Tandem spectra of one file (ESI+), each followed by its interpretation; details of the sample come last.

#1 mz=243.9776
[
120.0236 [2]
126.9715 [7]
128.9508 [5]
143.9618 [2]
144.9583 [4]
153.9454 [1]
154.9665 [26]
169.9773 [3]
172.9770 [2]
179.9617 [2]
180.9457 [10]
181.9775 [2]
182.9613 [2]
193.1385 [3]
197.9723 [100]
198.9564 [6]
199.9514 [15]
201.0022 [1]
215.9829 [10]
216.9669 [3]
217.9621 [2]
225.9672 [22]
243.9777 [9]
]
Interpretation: Likely inorganic or metal-containing ion. Confidence 0.80. Retention time: 614 s.

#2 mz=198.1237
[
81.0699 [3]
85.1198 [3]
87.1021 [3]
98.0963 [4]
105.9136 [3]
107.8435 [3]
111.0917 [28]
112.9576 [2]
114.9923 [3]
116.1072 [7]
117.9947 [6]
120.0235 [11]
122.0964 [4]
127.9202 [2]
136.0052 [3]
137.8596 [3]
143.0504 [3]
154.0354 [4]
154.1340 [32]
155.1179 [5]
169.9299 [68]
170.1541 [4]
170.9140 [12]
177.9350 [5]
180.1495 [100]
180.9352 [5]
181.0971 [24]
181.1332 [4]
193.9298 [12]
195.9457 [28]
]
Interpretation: Fragment formulas: 181.0971 C9H13N2O2+, 154.1340 C8H16N3+, 111.0917 C6H11N2+. Tentative composition C9H16N3O2+. Some main peaks are unassigned, so the spectrum may be mixed. Retention time: 827 s.

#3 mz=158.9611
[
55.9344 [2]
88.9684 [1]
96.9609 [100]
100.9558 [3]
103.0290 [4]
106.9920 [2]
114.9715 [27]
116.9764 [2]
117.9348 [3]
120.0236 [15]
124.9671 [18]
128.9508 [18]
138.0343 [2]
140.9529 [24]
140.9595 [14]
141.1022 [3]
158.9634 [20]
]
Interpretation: Likely inorganic or metal-containing ion. Confidence 0.80. Retention time: 563 s.

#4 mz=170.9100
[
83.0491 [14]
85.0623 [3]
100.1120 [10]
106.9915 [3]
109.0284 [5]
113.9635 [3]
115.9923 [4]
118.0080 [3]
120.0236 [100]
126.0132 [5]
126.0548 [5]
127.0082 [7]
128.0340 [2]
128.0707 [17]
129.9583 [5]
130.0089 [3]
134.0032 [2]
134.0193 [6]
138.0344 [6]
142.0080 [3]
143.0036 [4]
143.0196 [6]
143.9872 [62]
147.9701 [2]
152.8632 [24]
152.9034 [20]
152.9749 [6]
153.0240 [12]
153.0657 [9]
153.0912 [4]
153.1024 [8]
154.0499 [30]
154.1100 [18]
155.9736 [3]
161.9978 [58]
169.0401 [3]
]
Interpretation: Likely inorganic or metal-containing ion. This scan alone may not settle the call. Confidence 0.78. Retention time: 595 s.

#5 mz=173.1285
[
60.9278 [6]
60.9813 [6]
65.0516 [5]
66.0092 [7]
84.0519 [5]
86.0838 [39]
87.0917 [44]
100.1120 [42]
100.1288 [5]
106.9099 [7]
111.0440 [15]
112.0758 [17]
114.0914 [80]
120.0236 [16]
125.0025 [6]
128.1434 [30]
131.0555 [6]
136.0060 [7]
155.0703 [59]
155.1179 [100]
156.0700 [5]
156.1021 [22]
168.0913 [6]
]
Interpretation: Ion C8H17N2O2+, likely [M+H]+ of C8H16N2O2; structure open. Confidence 0.82. Retention time: 807 s.

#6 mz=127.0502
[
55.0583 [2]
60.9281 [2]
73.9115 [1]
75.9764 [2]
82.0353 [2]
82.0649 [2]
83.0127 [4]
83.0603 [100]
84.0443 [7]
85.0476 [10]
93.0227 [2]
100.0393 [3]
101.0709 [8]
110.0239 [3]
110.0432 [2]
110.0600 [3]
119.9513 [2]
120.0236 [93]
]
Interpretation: Ion C5H7N2O2+, likely [M+H]+ of C5H6N2O2; structure open. Some main peaks are unassigned, so the spectrum may be mixed. Retention time: 601 s.

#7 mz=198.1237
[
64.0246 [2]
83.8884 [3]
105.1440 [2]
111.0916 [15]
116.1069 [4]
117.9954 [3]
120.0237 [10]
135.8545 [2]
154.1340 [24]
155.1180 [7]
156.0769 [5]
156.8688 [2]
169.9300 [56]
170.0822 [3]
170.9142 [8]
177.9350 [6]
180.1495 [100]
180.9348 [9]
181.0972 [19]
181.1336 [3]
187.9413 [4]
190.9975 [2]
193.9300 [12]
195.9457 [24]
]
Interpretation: Tentative composition C9H16N3O2+. Some main peaks are unassigned, so the spectrum may be mixed. Retention time: 759 s.

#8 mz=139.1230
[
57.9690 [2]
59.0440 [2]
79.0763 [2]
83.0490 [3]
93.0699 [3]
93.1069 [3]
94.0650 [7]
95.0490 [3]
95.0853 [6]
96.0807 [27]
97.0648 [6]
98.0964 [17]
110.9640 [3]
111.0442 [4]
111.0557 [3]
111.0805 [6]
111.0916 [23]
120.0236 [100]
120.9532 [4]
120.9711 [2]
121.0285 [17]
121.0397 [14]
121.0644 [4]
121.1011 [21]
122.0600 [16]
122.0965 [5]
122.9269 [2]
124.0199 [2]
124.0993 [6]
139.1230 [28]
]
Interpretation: Tentative composition C8H15N2+. This spectrum alone may not be enough to confirm it. Some main peaks are unassigned, so the spectrum may be mixed. Retention time: 613 s.

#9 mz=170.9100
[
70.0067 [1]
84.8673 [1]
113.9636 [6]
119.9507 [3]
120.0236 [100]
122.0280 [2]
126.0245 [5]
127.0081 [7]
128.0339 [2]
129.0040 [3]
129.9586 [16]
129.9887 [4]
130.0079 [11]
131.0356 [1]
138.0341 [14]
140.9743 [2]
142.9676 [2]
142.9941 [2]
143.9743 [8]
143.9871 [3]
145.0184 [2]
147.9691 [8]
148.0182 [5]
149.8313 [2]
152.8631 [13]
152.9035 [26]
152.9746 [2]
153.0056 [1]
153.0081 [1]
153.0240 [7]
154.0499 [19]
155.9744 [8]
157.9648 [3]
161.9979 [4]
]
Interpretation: Likely inorganic or metal-containing ion. This scan alone may not settle the call. Confidence 0.78. Retention time: 530 s.

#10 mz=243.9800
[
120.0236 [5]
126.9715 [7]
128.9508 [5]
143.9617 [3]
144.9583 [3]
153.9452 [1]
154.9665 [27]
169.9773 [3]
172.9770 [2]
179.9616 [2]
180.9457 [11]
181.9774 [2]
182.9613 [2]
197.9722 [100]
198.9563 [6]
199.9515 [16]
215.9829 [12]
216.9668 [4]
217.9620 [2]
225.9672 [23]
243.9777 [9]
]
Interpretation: Likely inorganic or metal-containing ion. Confidence 0.80. Retention time: 580 s.

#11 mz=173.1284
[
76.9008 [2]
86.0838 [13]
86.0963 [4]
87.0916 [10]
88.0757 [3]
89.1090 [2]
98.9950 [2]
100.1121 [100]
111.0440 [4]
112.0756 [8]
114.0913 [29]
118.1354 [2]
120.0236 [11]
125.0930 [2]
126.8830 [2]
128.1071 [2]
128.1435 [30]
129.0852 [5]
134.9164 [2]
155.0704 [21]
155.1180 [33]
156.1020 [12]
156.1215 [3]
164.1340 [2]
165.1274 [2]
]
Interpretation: Ion C8H17N2O2+, likely [M+H]+ of C8H16N2O2; structure open. This scan alone may not settle the call. Confidence 0.71. Retention time: 707 s.

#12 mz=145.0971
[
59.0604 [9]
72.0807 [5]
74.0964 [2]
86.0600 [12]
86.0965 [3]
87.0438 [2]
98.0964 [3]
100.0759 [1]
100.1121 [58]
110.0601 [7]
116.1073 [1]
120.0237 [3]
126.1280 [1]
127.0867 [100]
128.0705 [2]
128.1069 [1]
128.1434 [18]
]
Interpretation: Ion C6H13N2O2+, likely [M+H]+ of C6H12N2O2; structure open. Confidence 0.78. Retention time: 678 s.

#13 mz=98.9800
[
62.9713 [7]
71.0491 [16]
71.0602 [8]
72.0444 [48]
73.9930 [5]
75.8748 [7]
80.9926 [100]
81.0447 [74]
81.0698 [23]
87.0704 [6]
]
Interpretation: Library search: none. No confident formula. Retention time: 518 s.

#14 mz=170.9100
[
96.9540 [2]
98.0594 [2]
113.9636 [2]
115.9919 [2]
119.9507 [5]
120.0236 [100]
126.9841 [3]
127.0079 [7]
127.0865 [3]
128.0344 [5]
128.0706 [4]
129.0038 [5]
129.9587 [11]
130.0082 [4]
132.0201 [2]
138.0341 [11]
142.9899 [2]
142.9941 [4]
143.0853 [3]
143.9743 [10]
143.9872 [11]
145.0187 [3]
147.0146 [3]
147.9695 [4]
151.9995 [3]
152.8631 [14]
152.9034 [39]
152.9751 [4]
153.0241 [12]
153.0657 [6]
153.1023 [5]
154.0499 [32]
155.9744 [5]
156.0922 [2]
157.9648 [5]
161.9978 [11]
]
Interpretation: Likely inorganic or metal-containing ion. Confidence 0.80. Retention time: 560 s.

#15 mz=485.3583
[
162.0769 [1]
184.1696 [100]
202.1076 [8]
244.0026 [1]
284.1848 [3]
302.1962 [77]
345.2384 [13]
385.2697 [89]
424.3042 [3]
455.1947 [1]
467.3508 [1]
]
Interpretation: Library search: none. Tentative formulas, best first: C26H49N2O6+, score 0.75. If right, neutral C26H48N2O6, [M+H]+. Assuming C26H49N2O6+: fragment formulas: 385.2697 C20H37N2O5+, 184.1696 C11H22NO+. Retention time: 761 s.

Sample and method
Source given for the study: environmental samples
MS platform: LTQ Orbitrap Velos Pro
Run details: time: day 21; setting: Laurel stream; treatment: DBNPA biocide; health: hydraulic fracturing impacted; material: stream water; microcosm type: abiotic
Project: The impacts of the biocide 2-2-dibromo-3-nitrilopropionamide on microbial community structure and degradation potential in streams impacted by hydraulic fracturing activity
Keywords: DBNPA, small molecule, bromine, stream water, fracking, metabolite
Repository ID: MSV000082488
